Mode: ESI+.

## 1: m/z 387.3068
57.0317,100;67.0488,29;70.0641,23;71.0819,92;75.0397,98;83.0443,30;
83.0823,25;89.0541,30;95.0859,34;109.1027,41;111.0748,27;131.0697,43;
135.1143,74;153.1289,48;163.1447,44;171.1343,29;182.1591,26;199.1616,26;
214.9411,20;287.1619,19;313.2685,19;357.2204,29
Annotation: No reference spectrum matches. Formula: undetermined. Small ions: 95.0859 C7H11+, 70.0641 C4H8N+, 57.0317 C3H5O+. Often a marker: 70.0641 (proline immonium); isomers are possible. Eluted at 159 s.

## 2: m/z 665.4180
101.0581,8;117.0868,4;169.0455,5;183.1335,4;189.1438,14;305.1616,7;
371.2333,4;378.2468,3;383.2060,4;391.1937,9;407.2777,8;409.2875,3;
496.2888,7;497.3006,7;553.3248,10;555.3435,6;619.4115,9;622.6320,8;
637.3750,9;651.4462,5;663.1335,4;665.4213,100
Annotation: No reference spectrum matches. Formula: undetermined. Mass differences fit CH2O2 to 619.4115. Eluted at 174 s.

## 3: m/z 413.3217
55.0525,39 <C4H7+>;57.0702,12 <C4H9+>;58.0705,12;67.0521,16;69.0694,36 <C5H9+>;71.0824,10;
73.0460,9;79.0527,22 <C6H7+>;81.0689,100 <C6H9+>;82.0732,11;83.0463,12;83.0861,26 <C6H11+>;
85.0970,15;93.0692,20 <C7H9+>;95.0839,73 <C7H11+>;97.0989,29;105.0742,16;119.0855,17 <C9H11+>;
120.0847,13;125.0962,12 <C8H13O+>;137.0889,11;137.1302,19
Annotation: Best ion formula, uncertain: C24H45O5+. This scan alone may not settle the call. Estimated probability 0.81. Eluted at 162 s.

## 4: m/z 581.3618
85.0995,19 <C6H13+>;89.0533,6;91.0538,5 <C7H7+>;93.0671,9;127.0302,20;169.0489,15 <C8H9O4+>;
170.0486,6;187.0618,10;197.0766,10 <C8H14NaO4+>;237.1456,100;238.1483,25;239.1578,10;
282.2716,9;301.1375,7;383.1993,37 <C18H32NaO7+>;384.2068,10;415.2416,6;435.3065,28 <C24H44NaO5+>;
436.3092,5;436.3310,4;437.3138,5 <C22H45O8+>;437.3404,4
Annotation: Likely formula C30H54O9 ([M+Na]+, ion C30H54NaO9+). This scan alone may not settle the call. Estimated probability 0.92. Eluted at 163 s.
Ranked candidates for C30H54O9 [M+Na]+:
12% CCCCCCCC=CC(CC(=O)O)OC(=O)CC(CCCCCCCCC)OC1OC(C)C(O)C(O)C1O (in silico)
5% CCCCCCC=CCCCC(CC(=O)OC(CCCCCCC)CC(=O)O)OC1OC(C)C(O)C(O)C1O
83% none of these

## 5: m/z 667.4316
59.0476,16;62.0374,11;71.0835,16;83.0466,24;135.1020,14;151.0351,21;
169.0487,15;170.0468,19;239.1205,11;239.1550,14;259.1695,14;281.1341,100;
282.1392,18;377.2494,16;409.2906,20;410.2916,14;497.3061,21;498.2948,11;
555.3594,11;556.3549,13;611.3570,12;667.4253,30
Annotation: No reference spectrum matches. Formula: undetermined. Small ions: 59.0476 C3H7O+. Eluted at 176 s.

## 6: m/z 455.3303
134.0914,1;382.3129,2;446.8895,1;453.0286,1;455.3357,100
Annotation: Best ion formula, uncertain: C24H48NaO6+. This scan alone may not settle the call. Eluted at 170 s.

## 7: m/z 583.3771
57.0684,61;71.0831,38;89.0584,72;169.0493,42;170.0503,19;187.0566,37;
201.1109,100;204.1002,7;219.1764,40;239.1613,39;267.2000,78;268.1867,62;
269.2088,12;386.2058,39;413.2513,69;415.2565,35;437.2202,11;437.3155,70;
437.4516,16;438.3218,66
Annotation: Composition C30H56NaO9+; not identified further. This scan alone may not settle the call. Eluted at 167 s.

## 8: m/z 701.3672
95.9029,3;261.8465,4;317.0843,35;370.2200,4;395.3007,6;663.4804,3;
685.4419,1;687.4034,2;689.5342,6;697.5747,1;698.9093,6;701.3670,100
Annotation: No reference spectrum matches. Formula candidates: C42H53O9+, score 0.10. Eluted at 173 s.

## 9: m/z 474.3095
57.0695,100 <C4H9+>;58.0738,13;174.0276,8;250.0644,91;251.0656,3;306.1256,61 <C16H21NO3P+>;
307.1217,10;307.1445,9 <C17H24O3P+>;362.1880,12 <C20H29NO3P+>;362.2079,6;363.1949,8
Annotation: Likely formula C28H44NO3P ([M+H]+, ion C28H45NO3P+). Estimated probability 0.75. Eluted at 177 s.
Ranked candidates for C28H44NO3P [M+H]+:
18% CC(C)(C)c1ccc(OP(N)(=O)Oc2ccc(C(C)(C)C)cc2C(C)(C)C)c(C(C)(C)C)c1 (in silico)
82% none of these

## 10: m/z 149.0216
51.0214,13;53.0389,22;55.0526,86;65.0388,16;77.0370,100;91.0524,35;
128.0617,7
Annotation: Best ion formula, uncertain: C8H5O3+. This scan alone may not settle the call. Eluted at 166 s.

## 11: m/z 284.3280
55.0526,10 <C4H7+>;57.0699,44 <C4H9+>;58.0655,3;60.0817,100 <C3H10N+>;61.0828,9;71.0881,10;
134.0585,6;145.0984,4;156.0174,4;159.0812,7;163.1056,2;175.0569,3;
185.0715,7;222.8649,8
Annotation: Likely cetrimonium, CCCCCCCCCCCCCCCC[N+](C)(C)C or a close isomer (C19H42N, [M]+). This scan alone may not settle the call. Estimated probability 0.83. Eluted at 175 s.
Ranked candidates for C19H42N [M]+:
83% cetrimonium, CCCCCCCCCCCCCCCC[N+](C)(C)C
17% none of these

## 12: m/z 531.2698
57.0682,5 <C4H9+>;69.0687,7 <C5H9+>;81.0312,4;82.0368,4;91.0541,17 <C7H7+>;106.0697,7;
118.0707,5;119.0863,100 <C9H11+>;120.0867,19;121.0383,2;133.0658,6 <C9H9O+>;155.0848,3;
159.1112,3;177.0856,7 <C6H13N2O4+>;183.0387,1;186.0518,4;237.1345,4;249.2605,2;
349.2161,2;456.2101,2;513.3798,2
Annotation: Best ion formula, uncertain: C28H39N2O8+. This ion alone may not settle the call. Estimated probability 0.54. Eluted at 169 s.

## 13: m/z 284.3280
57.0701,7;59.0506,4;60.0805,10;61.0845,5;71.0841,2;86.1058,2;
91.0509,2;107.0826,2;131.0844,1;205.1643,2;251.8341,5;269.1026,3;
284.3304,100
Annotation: Best ion formula, uncertain: C19H42N+. Eluted at 175 s.

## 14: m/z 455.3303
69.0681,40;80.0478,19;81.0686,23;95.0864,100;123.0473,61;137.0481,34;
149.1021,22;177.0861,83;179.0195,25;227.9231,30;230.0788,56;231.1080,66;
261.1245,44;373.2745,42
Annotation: Best ion formula, uncertain: C24H48NaO6+. This scan alone may not settle the call. Some main peaks are unassigned, so the spectrum may be mixed. Eluted at 172 s.

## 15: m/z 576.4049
83.0811,3;153.1238,4;164.0913,6 <C6H14NO4+>;165.1625,8 <C12H21+>;171.1386,5 <C10H19O2+>;183.1757,20;
184.1731,3;190.1481,3;197.1560,2;207.1750,5 <C14H23O+>;225.1831,14 <C14H25O2+>;243.1951,39 <C14H27O3+>;
244.1956,8;395.3099,5;396.3140,4;413.3248,100 <C24H45O5+>;414.3287,38;415.3299,5;
415.3475,5;433.2807,2;559.3018,3;576.4112,7 <C30H58NO9+ precursor>
Annotation: Likely formula C30H54O9 ([M+NH4]+, ion C30H58NO9+). This scan alone may not settle the call. Estimated probability 0.87. Eluted at 160 s.

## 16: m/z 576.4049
71.0478,15 <C4H7O+>;83.0837,7 <C6H11+>;85.0265,17 <C4H5O2+>;85.1019,11 <C6H13+>;109.0984,15;129.0509,8;
153.1261,23 <C10H17O+>;164.0904,9 <C6H14NO4+>;165.1607,35;171.1367,39 <C10H19O2+>;172.1402,7;183.1727,100 <C12H23O+>;
184.1779,22;185.1825,7;189.1572,15;207.1745,27 <C14H23O+>;225.1821,47 <C14H25O2+>;243.1927,34 <C14H27O3+>;
244.1933,8;383.1989,11;413.3183,7;433.2967,8
Annotation: Likely formula C30H54O9 ([M+NH4]+, ion C30H58NO9+). Estimated probability 0.96. Eluted at 161 s.
Ranked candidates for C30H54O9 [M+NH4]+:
14% CCCCCCC=CCCCC(CC(=O)OC(CCCCCCC)CC(=O)O)OC1OC(C)C(O)C(O)C1O
86% none of these

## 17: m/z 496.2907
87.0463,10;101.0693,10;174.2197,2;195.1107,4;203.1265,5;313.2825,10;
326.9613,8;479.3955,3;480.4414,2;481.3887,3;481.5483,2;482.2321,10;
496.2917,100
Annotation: Best ion formula, uncertain: C28H44NNaO3P+. This ion alone may not settle the call. Eluted at 178 s.

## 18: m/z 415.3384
57.0330,100 <C3H5O+>;57.0708,58 <C4H9+>;58.0374,27;67.0550,36 <C5H7+>;68.0565,9;69.0719,7;
71.0834,44;72.0881,28;75.0445,46 <C3H7O2+>;81.0699,18 <C6H9+>;83.0847,40 <C6H11+>;85.0964,18;
95.0853,23 <C7H11+>;96.0892,28;97.0991,10;107.0522,8;119.0834,11;121.0676,9;
125.0393,4;248.0527,8;329.1282,6;368.2773,13
Annotation: Likely formula C24H46O5 ([M+H]+, ion C24H47O5+). This scan alone may not settle the call. Estimated probability 0.72. Eluted at 170 s.

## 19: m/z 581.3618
59.0505,14 <C3H7O+>;73.0667,15;87.0421,10;89.0633,14;115.0841,13;169.0440,65;
187.0544,22;188.0643,10;189.0603,14;203.0984,11;237.1434,27 <C12H22NaO3+>;239.1642,100 <C14H23O3+>;
240.1633,47;265.1798,12 <C16H25O3+>;272.0592,12;382.1823,15;385.2156,69 <C18H34NaO7+>;387.2146,9;
435.3085,96;436.3102,57;437.3146,16;581.3600,50 <C30H54NaO9+ precursor>
Annotation: Likely formula C30H54O9 ([M+Na]+, ion C30H54NaO9+). This scan alone may not settle the call. Estimated probability 0.92. Eluted at 162 s.
Ranked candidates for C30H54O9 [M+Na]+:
12% CCCCCCCC=CC(CC(=O)O)OC(=O)CC(CCCCCCCCC)OC1OC(C)C(O)C(O)C1O (in silico)
5% CCCCCCC=CCCCC(CC(=O)OC(CCCCCCC)CC(=O)O)OC1OC(C)C(O)C(O)C1O
83% none of these

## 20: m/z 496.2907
57.0343,9;57.0696,100 <C4H9+>;59.0485,18;69.0683,47 <C5H9+>;85.1008,5 <C6H13+>;86.1086,6;
87.0421,4;91.0578,40;97.0328,7;111.0480,31;123.1175,15 <C9H15+>;125.0899,5;
155.0378,3;159.1141,46;162.1317,22;163.1125,6;165.1082,21;207.1876,14;
229.1582,13;241.0895,4;427.2570,9;496.2842,7
Annotation: Best ion formula, uncertain: C28H44NNaO3P+. This ion alone may not settle the call. Estimated probability 0.78. Eluted at 179 s.

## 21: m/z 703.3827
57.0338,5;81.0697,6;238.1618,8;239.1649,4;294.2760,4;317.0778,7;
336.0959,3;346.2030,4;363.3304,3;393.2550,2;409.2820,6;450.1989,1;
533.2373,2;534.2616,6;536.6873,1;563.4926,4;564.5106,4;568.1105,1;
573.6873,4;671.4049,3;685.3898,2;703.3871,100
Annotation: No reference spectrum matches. Formula: undetermined. Small ions: 81.0697 C6H9+, 57.0338 C3H5O+. Eluted at 175 s.

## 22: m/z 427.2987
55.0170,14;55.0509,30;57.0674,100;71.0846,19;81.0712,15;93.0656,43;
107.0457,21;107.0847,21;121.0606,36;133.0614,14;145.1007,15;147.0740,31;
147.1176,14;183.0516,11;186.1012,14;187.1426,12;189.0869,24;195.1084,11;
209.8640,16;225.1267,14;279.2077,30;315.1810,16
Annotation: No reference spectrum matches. Formula: undetermined. Small ions: 81.0712 C6H9+, 71.0846 C5H11+, 55.0170 C3H3O+. Eluted at 159 s.

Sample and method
Sample origin: Antarctic bacteria
Mass spectrometer: Agilent QTOF
Study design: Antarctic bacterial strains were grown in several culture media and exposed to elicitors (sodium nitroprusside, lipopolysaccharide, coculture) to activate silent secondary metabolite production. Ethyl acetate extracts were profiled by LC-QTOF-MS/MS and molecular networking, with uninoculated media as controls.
This injection: medium: SCA; treatment: sodium nitroprusside (SNP)
Title: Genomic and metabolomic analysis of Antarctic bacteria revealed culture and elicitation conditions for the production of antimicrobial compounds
